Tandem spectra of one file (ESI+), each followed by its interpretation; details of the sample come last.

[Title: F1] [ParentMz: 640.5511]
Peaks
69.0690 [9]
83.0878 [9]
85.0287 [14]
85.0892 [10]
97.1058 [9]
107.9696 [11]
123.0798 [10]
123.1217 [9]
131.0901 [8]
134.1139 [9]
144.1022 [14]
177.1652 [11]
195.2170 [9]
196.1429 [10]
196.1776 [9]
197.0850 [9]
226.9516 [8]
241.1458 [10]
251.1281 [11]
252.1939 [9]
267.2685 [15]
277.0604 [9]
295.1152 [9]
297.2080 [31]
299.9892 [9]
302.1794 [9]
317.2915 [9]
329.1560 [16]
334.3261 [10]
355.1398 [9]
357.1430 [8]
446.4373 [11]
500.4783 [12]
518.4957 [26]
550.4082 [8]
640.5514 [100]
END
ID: Tentative formulas, best first: C38H74NO6+ 0.72. If C38H74NO6+: main product ions: 518.4957 C34H64NO2+, 446.4373 C30H56NO+, 297.2080 C17H29O4+, 267.2685 C18H35O+, 252.1939 C15H26NO2+, 251.1281 C14H19O4+, 177.1652 C13H21+, 123.0798 C8H11O+, 85.0287 C4H5O2+, 69.0690 C5H9+. RT = 8.8 min

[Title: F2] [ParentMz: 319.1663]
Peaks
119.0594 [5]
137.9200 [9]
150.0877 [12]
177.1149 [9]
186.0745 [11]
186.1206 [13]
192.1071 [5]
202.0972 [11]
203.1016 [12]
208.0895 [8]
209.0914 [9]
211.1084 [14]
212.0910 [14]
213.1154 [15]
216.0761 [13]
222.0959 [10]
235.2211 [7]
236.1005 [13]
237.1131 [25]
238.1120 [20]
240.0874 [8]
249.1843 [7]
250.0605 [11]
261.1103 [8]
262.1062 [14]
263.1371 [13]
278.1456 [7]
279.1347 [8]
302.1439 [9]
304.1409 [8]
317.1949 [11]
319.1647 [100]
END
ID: Tentative formulas, best first: C17H23N2O4+ 0.12. RT = 11.9 min

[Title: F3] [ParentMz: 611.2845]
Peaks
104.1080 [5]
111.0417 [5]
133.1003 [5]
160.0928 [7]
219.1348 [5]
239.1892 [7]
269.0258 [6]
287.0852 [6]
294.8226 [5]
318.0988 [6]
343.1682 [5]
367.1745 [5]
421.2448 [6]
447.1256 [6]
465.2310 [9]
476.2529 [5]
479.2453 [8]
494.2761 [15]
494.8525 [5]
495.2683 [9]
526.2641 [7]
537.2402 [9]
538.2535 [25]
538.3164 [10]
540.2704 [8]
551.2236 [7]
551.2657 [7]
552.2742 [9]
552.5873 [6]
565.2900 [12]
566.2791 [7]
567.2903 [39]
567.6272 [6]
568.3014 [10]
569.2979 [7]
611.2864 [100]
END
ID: Tentative composition C35H39N4O6+. A better scan would help confirm this. RT = 6.3 min

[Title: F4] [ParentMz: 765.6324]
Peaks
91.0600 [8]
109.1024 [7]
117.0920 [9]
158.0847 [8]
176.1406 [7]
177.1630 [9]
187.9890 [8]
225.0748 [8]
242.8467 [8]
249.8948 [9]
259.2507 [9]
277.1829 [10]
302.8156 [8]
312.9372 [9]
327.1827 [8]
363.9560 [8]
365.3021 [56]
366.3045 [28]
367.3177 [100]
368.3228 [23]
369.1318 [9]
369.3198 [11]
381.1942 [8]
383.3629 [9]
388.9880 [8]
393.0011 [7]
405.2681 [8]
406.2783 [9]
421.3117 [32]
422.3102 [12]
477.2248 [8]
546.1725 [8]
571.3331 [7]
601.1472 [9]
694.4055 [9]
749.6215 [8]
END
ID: By mass alone: 117.0920 C6H13O2+, 109.1024 C8H13+. RT = 8.9 min

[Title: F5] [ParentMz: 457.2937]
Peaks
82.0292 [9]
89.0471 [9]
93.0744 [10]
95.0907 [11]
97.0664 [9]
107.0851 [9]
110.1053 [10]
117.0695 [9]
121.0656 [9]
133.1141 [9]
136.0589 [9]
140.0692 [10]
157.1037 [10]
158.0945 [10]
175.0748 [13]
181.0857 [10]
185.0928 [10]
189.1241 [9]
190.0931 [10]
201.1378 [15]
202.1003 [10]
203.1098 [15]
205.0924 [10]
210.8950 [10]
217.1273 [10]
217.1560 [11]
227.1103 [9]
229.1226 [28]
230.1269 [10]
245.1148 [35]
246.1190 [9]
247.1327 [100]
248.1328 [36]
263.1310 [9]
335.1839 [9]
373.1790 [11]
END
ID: Tentative composition C28H41O5+. RT = 6.3 min

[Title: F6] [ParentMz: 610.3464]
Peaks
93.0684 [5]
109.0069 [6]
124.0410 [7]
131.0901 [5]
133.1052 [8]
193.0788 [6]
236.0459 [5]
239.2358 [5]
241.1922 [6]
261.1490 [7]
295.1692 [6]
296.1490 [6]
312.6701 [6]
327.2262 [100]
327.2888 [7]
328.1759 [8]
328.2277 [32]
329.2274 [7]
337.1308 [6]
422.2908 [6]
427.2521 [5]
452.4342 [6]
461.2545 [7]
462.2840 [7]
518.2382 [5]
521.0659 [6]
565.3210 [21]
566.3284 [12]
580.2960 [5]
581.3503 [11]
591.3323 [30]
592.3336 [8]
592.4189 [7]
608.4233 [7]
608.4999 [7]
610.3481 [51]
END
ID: Tentative formulas, best first: C34H48N3O7+ 0.09; C32H49N3NaO7+ 0.08. RT = 8.3 min

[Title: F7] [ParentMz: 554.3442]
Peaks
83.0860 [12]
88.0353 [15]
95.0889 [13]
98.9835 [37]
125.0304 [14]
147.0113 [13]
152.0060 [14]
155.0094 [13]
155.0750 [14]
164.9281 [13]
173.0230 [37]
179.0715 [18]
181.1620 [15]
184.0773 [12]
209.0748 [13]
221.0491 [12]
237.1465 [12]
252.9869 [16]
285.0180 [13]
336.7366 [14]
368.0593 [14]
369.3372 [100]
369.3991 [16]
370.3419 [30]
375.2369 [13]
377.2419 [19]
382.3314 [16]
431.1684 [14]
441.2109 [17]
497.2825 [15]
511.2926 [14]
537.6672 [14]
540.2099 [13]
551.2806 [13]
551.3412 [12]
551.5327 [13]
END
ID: Likely the lipid LPS 20:0 (C26H52NO9P, [M+H]+). RT = 8.3 min

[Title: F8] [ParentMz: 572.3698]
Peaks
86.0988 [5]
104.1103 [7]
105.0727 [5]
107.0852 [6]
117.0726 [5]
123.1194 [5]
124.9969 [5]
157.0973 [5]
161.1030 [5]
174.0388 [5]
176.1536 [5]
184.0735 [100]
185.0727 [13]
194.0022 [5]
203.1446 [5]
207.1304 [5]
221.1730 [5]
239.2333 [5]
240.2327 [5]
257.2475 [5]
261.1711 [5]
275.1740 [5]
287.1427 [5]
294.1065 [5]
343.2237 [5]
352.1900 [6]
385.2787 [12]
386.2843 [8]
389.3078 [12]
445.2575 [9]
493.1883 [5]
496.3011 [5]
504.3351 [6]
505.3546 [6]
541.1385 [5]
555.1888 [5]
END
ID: Likely the lipid LPC 22:4 (C30H54NO7P, [M+H]+). Confidence 0.73. RT = 6.5 min.
Fragment ions: 107.0852 C8H11+; 184.0735 C5H15NO4P+; 203.1446 C14H19O+; 221.1730 C11H25O4+; 240.2327 C15H30NO+; 257.2475 C16H33O2+; 343.2237 C15H36O6P+; 352.1900 C15H31NO6P+; 386.2843 C21H41NO3P+

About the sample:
Sample origin: Porites
Acquired on: maXis
Study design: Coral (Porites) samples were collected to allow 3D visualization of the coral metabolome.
Material: coral tissue
Dataset: 3D Coral Metabolomics
MassIVE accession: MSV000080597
